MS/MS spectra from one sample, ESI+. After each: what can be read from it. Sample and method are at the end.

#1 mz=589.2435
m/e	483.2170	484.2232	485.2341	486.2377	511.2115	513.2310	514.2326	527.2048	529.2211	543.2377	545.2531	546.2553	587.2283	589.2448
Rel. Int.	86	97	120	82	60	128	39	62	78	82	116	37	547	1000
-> Best ion formula, uncertain: C35H33N4O5+. Observed at 519 s.

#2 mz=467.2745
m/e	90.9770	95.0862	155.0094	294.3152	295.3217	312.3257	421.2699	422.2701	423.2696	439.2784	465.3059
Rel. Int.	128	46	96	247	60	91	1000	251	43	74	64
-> Best ion formula, uncertain: C22H44O8P+. A better scan would help confirm this. Observed at 436 s.

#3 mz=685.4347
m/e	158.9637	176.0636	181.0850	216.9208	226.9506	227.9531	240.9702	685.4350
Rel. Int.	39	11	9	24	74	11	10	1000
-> Composition C42H63NaO4P+; not identified further. This ion alone may not settle the call. Observed at 685 s.

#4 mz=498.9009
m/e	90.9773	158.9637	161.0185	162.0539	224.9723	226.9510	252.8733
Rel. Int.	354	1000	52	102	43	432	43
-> Reads as salt cluster ion (C7H3O10F6Na6+). (p = 0.96). Observed at 680 s.

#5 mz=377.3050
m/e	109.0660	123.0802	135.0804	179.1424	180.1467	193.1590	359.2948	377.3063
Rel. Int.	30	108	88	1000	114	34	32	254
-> Ion C24H41O3+, likely [M+H]+ of C24H40O3; structure open. (p = 0.83). Observed at 471 s.
Fragment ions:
- 123.0802 C8H11O+
- 135.0804 C9H11O+
- 179.1424 C12H19O+
- 377.3063 C24H41O3+ (precursor)
Ranked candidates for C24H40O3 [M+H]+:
- 0.14 CCCCCc1oc(C=CCCCCCCCCCCC(=O)O)c(C)c1C (in silico)
- 0.86 other

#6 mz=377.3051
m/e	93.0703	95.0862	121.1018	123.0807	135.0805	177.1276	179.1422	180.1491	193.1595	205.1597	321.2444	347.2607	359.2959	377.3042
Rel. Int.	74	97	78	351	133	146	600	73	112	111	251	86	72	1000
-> Ion C24H41O3+, likely [M+H]+ of C24H40O3; structure open. (p = 0.79). Observed at 543 s.
Fragment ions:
- 93.0703 C7H9+
- 95.0862 C7H11+
- 121.1018 C9H13+
- 123.0807 C8H11O+
- 135.0805 C9H11O+
- 177.1276 C12H17O+
- 179.1422 C12H19O+
- 193.1595 C13H21O+
- 377.3042 C24H41O3+ (precursor)
Ranked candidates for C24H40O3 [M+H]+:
- 0.14 CCCCCc1oc(C=CCCCCCCCCCCC(=O)O)c(C)c1C (in silico)
- 0.86 other

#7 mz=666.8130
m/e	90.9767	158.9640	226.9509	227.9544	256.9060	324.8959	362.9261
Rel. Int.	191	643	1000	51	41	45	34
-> Reads as inorganic or metal-containing ion. (p = 0.80). Observed at 679 s.

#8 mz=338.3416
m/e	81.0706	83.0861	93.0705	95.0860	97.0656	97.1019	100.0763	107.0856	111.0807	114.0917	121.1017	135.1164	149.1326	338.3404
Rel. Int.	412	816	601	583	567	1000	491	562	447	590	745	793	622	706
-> Ion C22H44NO+, likely [M+H]+ of C22H43NO; structure open. Likely class: Fatty Acyls. (p = 0.97). Observed at 599 s.
Fragment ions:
- 81.0706 C6H9+
- 83.0861 C6H11+
- 93.0705 C7H9+
- 95.0860 C7H11+
- 97.0656 C6H9O+
- 97.1019 C7H13+
- 100.0763 C5H10NO+
- 107.0856 C8H11+
- 111.0807 C7H11O+
- 114.0917 C6H12NO+
- 121.1017 C9H13+
- 135.1164 C10H15+
- 149.1326 C11H17+
- 338.3404 C22H44NO+ (precursor)

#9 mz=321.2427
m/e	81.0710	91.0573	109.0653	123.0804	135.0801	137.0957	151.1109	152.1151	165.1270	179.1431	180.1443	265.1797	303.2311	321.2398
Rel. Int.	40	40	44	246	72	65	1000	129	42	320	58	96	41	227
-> Ion C20H33O3+, likely [M+H]+ of C20H32O3; structure open. (p = 0.86). Observed at 412 s.
Fragment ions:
- 109.0653 C7H9O+
- 123.0804 C8H11O+
- 135.0801 C9H11O+
- 137.0957 C9H13O+
- 151.1109 C10H15O+
- 165.1270 C11H17O+
- 179.1431 C12H19O+
- 265.1797 C16H25O3+ loss of C4H8
- 303.2311 C20H31O2+ loss of H2O
- 321.2398 C20H33O3+ (precursor)
Ranked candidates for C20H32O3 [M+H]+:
- 0.58 11-(3,4-dimethyl-5-propylfuran-2-yl)undec-10-enoic acid, CCCc1oc(C=CCCCCCCCCC(=O)O)c(C)c1C
- 0.42 other

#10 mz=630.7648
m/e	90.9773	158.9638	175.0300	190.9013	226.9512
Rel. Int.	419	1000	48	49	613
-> Reads as inorganic or metal-containing ion. (p = 0.80). Observed at 668 s.

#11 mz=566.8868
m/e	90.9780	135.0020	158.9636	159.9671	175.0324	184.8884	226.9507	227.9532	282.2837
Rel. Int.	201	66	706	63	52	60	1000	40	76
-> Reads as inorganic or metal-containing ion. (p = 0.80). Observed at 681 s.

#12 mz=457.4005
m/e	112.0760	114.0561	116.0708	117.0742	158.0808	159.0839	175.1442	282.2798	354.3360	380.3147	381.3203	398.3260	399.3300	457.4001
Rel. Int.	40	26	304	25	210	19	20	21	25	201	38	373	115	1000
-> Small ions: 158.0808 C7H12NO3+, 116.0708 C5H10NO2+, 112.0760 C6H10NO+. Tentative formulas, best first: C26H53N2O4+ (score 0.30, explains 60%). Observed at 370 s.

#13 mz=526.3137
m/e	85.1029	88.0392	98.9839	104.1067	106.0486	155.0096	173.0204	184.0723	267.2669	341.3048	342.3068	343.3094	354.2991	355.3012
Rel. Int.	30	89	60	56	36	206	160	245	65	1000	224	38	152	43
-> A weak lead: LPS 18:0, C24H48NO9P, [M+H]+. (p = 0.57). Observed at 443 s.
Fragment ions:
- 88.0392 C3H6NO2+
- 98.9839 H4O4P+
- 104.1067 C5H14NO+
- 155.0096 C3H8O5P+
- 173.0204 C3H10O6P+
- 184.0723 C5H15NO4P+
- 341.3048 C21H41O3+
- 354.2991 C21H40NO3+

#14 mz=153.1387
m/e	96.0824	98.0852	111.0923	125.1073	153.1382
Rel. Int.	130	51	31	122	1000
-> Composition C9H17N2+; not identified further. A better scan would help confirm this. Observed at 653 s.

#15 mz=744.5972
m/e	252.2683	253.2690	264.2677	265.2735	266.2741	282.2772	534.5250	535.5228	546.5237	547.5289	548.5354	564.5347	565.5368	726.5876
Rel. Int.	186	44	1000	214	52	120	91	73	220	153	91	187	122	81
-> A weak lead: HexCer 36:1;O3, C42H81NO9, [M+H]+. (p = 0.60). Observed at 619 s.
Fragment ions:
- 252.2683 C17H34N+
- 264.2677 C18H34N+
- 534.5250 C35H68NO2+
- 535.5228 C39H67+
- 546.5237 C36H68NO2+
- 564.5347 C36H70NO3+
- 726.5876 C42H80NO8+ loss of H2O

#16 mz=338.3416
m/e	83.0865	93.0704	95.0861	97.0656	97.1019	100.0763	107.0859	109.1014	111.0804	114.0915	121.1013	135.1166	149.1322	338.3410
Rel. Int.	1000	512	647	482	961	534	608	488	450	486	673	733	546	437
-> Ion C22H44NO+, likely [M+H]+ of C22H43NO; structure open. Likely class: Fatty Acyls. (p = 0.97). Observed at 569 s.
Fragment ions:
- 83.0865 C6H11+
- 93.0704 C7H9+
- 95.0861 C7H11+
- 97.0656 C6H9O+
- 97.1019 C7H13+
- 100.0763 C5H10NO+
- 107.0859 C8H11+
- 109.1014 C8H13+
- 111.0804 C7H11O+
- 114.0915 C6H12NO+
- 121.1013 C9H13+
- 135.1166 C10H15+
- 149.1322 C11H17+
- 338.3410 C22H44NO+ (precursor)

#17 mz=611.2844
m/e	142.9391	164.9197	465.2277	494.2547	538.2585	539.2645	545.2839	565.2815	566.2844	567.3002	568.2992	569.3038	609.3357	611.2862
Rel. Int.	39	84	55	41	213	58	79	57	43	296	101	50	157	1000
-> Best ion formula, uncertain: C35H39N4O6+. A better scan would help confirm this. Observed at 421 s.

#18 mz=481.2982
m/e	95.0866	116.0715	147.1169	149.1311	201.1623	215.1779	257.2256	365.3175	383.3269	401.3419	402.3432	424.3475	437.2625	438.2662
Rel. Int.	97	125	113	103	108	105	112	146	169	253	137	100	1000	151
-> Best ion formula, uncertain: C27H45O5S+. A better scan would help confirm this. Some main peaks are unassigned, so the spectrum may be mixed. Observed at 380 s.

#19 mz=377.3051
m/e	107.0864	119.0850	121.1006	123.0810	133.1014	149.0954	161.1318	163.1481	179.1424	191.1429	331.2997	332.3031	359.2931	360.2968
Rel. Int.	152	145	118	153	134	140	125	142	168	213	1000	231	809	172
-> Ion C24H41O3+, likely [M+H]+ of C24H40O3; structure open. (p = 0.70). Observed at 424 s.
Fragment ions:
- 107.0864 C8H11+
- 119.0850 C9H11+
- 121.1006 C9H13+
- 123.0810 C8H11O+
- 133.1014 C10H13+
- 149.0954 C10H13O+
- 161.1318 C12H17+
- 163.1481 C12H19+
- 179.1424 C12H19O+
- 191.1429 C13H19O+
- 331.2997 C23H39O+ loss of CH2O2
Ranked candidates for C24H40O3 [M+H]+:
- 0.12 CCCCCc1oc(C=CCCCCCCCCCCC(=O)O)c(C)c1C (in silico)
- 0.88 other

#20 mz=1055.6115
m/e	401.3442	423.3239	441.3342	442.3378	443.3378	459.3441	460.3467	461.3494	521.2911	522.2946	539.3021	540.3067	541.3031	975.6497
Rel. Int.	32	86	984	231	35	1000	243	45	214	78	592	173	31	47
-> Best ion formula, uncertain: C54H96NaO14S2+. (p = 0.65). Observed at 374 s.
Fragment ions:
- 423.3239 C27H44NaO2+
- 441.3342 C27H46NaO3+
- 459.3441 C27H48NaO4+

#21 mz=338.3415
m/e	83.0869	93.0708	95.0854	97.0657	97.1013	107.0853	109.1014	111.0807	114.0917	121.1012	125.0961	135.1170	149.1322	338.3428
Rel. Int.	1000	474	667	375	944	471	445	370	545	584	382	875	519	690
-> Composition C22H44NO+; not identified further. (p = 1.00). Observed at 628 s.
Fragment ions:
- 93.0708 C7H9+
- 95.0854 C7H11+
- 97.0657 C6H9O+
- 97.1013 C7H13+
- 107.0853 C8H11+
- 109.1014 C8H13+
- 111.0807 C7H11O+
- 114.0917 C6H12NO+
- 121.1012 C9H13+
- 125.0961 C8H13O+
- 135.1170 C10H15+
- 149.1322 C11H17+
- 338.3428 C22H44NO+ (precursor)

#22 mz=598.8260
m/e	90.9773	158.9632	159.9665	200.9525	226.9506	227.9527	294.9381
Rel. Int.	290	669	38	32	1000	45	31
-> Reads as inorganic or metal-containing ion. (p = 0.80). Observed at 683 s.

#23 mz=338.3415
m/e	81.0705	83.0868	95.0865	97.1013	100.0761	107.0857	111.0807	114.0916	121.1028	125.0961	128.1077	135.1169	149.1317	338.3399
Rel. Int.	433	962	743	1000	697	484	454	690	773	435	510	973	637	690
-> Ion C22H44NO+, likely [M+H]+ of C22H43NO; structure open. (p = 0.97). Observed at 566 s.
Fragment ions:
- 81.0705 C6H9+
- 97.1013 C7H13+
- 100.0761 C5H10NO+
- 107.0857 C8H11+
- 111.0807 C7H11O+
- 114.0916 C6H12NO+
- 125.0961 C8H13O+
- 128.1077 C7H14NO+
- 135.1169 C10H15+
- 149.1317 C11H17+
- 338.3399 C22H44NO+ (precursor)

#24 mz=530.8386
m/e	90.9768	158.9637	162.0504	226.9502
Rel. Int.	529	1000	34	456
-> Reads as salt cluster ion (C5H9O12Cl2Na7K+). (p = 0.85). Observed at 676 s.

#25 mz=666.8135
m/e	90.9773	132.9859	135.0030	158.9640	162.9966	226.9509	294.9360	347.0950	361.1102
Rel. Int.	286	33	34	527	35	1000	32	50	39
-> Reads as inorganic or metal-containing ion. (p = 0.80). Observed at 675 s.

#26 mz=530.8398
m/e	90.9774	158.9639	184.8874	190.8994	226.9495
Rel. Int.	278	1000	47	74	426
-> Reads as salt cluster ion (C5H9O12Cl2Na7K+). (p = 0.85). Observed at 665 s.

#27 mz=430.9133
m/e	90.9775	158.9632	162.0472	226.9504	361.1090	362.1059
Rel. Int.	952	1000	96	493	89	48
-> Reads as salt cluster ion (C6H6O12Na7+). (p = 0.84). Observed at 684 s.

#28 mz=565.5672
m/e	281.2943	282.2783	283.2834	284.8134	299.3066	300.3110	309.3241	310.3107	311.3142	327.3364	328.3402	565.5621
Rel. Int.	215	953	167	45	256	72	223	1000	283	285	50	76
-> [M+H]+ of C36H72N2O2; probably N-[2-(hexadecanoylamino)ethyl]octadecanamide, CCCCCCCCCCCCCCCCCC(=O)NCCNC(=O)CCCCCCCCCCCCCCC or a near isomer. Likely class: Fatty Acyls. (p = 0.73). Observed at 631 s.
Fragment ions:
- 281.2943 C18H37N2+
- 282.2783 C18H36NO+
- 310.3107 C20H40NO+
- 327.3364 C20H43N2O+
- 565.5621 C36H73N2O2+ (precursor)
Ranked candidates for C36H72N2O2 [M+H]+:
- 0.73 N-[2-(hexadecanoylamino)ethyl]octadecanamide, CCCCCCCCCCCCCCCCCC(=O)NCCNC(=O)CCCCCCCCCCCCCCC
- 0.27 other

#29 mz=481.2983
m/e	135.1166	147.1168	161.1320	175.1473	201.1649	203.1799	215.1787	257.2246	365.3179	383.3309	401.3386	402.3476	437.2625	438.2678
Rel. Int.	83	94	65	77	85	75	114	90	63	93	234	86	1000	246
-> Best ion formula, uncertain: C27H45O5S+. A better scan would help confirm this. Some main peaks are unassigned, so the spectrum may be mixed. Observed at 383 s.

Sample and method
Sample origin: Kyphosus sandwicensis
Acquired on: maXis
Preparation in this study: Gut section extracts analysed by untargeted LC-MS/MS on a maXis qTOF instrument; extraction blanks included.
Treatment: mixed Sargassum and Gracilaria diet
Setting: farmed
Material: gut (foregut or midgut)
Title: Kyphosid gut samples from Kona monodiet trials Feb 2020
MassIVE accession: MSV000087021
